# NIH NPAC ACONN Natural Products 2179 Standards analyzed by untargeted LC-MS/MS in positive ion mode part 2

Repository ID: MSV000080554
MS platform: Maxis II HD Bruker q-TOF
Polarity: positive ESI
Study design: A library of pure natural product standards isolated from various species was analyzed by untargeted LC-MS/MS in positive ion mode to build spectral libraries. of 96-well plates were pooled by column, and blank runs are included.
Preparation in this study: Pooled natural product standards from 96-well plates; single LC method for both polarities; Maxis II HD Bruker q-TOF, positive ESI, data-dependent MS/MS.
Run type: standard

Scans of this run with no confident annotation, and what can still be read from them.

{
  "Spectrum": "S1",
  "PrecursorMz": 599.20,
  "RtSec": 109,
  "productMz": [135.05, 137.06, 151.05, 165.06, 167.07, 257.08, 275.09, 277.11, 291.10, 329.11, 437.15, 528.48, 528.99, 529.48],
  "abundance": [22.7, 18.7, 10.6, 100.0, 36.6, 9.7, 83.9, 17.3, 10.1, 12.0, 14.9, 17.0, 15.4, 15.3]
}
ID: Best ion formula, uncertain: C27H35O15+. (p = 0.80)

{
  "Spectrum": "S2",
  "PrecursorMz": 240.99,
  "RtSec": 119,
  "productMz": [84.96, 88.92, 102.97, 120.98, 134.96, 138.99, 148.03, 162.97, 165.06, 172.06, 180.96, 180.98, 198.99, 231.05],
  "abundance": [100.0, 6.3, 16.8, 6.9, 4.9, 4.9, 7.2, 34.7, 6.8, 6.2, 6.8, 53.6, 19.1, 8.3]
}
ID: Likely inorganic or metal-containing ion. (p = 0.80)

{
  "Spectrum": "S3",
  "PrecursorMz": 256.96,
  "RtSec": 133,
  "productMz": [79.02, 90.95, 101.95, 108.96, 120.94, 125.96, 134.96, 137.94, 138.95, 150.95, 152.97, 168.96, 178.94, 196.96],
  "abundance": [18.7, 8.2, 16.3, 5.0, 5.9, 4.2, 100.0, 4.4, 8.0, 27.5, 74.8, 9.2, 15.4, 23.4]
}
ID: Likely inorganic or metal-containing ion. (p = 0.80)
